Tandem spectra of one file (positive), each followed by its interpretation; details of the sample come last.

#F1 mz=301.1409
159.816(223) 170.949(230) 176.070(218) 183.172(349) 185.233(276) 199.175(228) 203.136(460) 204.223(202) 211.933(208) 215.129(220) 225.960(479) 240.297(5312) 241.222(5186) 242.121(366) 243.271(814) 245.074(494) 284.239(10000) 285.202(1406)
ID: Best ion formula, uncertain: C16H22NaO4+. This scan alone may not settle the call. Some main peaks are unassigned, so the spectrum may be mixed. Retention 9.1 min.

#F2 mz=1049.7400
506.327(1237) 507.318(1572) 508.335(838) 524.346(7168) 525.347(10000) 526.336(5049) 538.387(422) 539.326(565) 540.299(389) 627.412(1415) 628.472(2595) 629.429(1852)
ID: The ion is C52H109N2O14P2+. The selected precursor is its M+2 isotope peak. Retention 9.2 min.

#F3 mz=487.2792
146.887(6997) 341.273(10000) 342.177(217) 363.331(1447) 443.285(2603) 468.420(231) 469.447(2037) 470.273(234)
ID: Best ion formula, uncertain: C23H45NaO7P+. This scan alone may not settle the call. Some main peaks are unassigned, so the spectrum may be mixed. Retention 9.2 min.

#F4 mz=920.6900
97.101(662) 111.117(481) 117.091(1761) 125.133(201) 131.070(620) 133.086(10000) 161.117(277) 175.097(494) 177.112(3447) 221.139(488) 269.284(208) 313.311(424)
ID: C46H98NO16+; most likely C46H94O16 as [M+NH4]+. No structure assigned. Retention 9.4 min.
Annotated peaks: 313.311 = C20H41O2+ | 221.139 = C10H21O5+ | 177.112 = C8H17O4+ | 175.097 = C8H15O4+ | 133.086 = C6H13O3+ | 131.070 = C6H11O3+ | 117.091 = C6H13O2+ | 111.117 = C8H15+ | 97.101 = C7H13+
Chance of each structure for C46H94O16 [M+NH4]+: CCCCCCCCCCCCCCCCOCCOCCOCCOCCOCCOCCOCCOCCOCCOCCOCCOCCOCCOCCOCCO, p=45% | other, p=55%

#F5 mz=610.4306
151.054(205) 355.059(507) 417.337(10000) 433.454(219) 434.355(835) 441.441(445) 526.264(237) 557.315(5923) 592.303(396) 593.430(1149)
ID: C34H60NO8+; most likely C34H56O8 as [M+NH4]+. No structure assigned. Likely class: Prenol lipids. This scan alone may not settle the call. Retention 9.4 min.
Annotated peaks: 593.430 = C34H59NO7+• | 417.337 = C27H45O3+ (loss of C7H15NO5)
Chance of each structure for C34H56O8 [M+NH4]+: Cc1c(OC2OC(C(=O)O)C(O)C(O)C2O)cc2c(c1C)OC(C)(CCCC(C)CCCC(C)CCCC(C)C)CC2 (in silico), p=16% | Cc1cc(OC2OC(C(=O)O)C(O)C(O)C2O)c(C)c2c1OC(C)(CCCC(C)CCCC(C)CCCC(C)C)CC2 (in silico), p=3% | other, p=81%

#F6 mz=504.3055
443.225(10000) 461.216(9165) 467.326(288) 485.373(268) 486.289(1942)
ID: The ion is C23H48NNaO7P+. This scan alone may not settle the call. Some main peaks are unassigned, so the spectrum may be mixed. Retention 9.5 min.

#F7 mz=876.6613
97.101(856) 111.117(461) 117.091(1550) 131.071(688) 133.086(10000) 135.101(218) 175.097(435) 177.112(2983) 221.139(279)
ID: C44H94NO15+; most likely C44H90O15 as [M+NH4]+. No structure assigned. Likely class: Organooxygen compounds. Retention 9.5 min.
Annotated peaks: 177.112 = C8H17O4+ | 175.097 = C8H15O4+ | 133.086 = C6H13O3+ | 131.071 = C6H11O3+ | 117.091 = C6H13O2+ | 111.117 = C8H15+ | 97.101 = C7H13+
Chance of each structure for C44H90O15 [M+NH4]+: CCCCCCCCCCCCCCCCOCCOCCOCCOCCOCCOCCOCCOCCOCCOCCOCCOCCOCCOCCO, p=48% | other, p=52%

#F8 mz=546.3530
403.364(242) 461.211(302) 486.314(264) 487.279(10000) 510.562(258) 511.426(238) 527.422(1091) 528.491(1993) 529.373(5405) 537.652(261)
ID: Tentatively the lipid LPC 18:0 or its isomer PC O-18:0 (C26H54NO7P, [M+Na]+). Retention 9.7 min.
Annotated peaks: 487.279 = C23H45NaO7P+ (loss of C3H9N)

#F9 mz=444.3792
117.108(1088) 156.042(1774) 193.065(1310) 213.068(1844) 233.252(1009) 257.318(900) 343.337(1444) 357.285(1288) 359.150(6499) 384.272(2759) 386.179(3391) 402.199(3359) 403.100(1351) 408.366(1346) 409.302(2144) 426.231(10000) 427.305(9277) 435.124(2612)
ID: Best ion formula, uncertain: C24H50N3O4+. This scan alone may not settle the call. Some main peaks are unassigned, so the spectrum may be mixed. Retention 9.8 min.

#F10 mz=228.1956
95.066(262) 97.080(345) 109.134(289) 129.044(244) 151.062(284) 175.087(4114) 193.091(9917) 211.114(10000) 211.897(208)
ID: Best ion formula, uncertain: C13H26NO2+. This scan alone may not settle the call. Some main peaks are unassigned, so the spectrum may be mixed. Retention 9.8 min.

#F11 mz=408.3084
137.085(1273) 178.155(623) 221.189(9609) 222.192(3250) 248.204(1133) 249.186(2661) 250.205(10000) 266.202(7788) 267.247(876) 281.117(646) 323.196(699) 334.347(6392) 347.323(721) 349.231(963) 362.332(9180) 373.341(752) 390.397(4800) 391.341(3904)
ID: Best ion formula, uncertain: C22H43NNaO4+. Another ion of the same compound would help confirm this. Some main peaks are unassigned, so the spectrum may be mixed. Retention 9.9 min.

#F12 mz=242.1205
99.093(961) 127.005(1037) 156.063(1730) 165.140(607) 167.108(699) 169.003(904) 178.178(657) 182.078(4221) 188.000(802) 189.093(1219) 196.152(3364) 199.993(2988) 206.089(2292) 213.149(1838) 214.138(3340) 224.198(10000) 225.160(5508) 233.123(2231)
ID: Best ion formula, uncertain: C12H20NO2S+. This scan alone may not settle the call. Some main peaks are unassigned, so the spectrum may be mixed. Retention 9.9 min.

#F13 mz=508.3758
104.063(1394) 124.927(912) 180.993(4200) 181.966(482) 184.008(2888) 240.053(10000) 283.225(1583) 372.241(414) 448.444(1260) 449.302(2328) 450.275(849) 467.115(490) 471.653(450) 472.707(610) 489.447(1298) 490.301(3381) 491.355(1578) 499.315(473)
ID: Best ion formula, uncertain: C26H55NO6P+. This scan alone may not settle the call. Retention 10.0 min.

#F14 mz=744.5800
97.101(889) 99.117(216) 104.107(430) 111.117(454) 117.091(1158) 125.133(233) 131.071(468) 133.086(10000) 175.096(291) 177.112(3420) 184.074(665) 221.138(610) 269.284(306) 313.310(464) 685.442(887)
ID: Tentatively CCCCCCCCCCCCCCCCOCCOCCOCCOCCOCCOCCOCCOCCOCCOCCOCCO or a related isomer (C38H78O12, [M+NH4]+). Likely class: Organooxygen compounds. Retention 10.0 min.
Annotated peaks: 313.310 = C20H41O2+ | 221.138 = C10H21O5+ | 177.112 = C8H17O4+ | 133.086 = C6H13O3+ | 131.071 = C6H11O3+ | 117.091 = C6H13O2+ | 111.117 = C8H15+ | 97.101 = C7H13+
Chance of each structure for C38H78O12 [M+NH4]+: CCCCCCCCCCCCCCCCOCCOCCOCCOCCOCCOCCOCCOCCOCCOCCOCCO, p=61% | other, p=39%

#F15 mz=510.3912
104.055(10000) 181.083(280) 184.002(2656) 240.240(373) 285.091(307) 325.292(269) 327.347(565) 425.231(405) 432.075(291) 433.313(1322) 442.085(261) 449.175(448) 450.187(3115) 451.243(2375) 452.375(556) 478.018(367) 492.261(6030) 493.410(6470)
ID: Best ion formula, uncertain: C26H57NO6P+. This scan alone may not settle the call. Some main peaks are unassigned, so the spectrum may be mixed. Retention 10.0 min.

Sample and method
Sample origin: Homo sapiens
Instrument: LTQ Velos ETD
Material: blood plasma
Clinical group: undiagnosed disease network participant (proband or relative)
Method: LC-MS/MS lipidomics, positive mode
Project: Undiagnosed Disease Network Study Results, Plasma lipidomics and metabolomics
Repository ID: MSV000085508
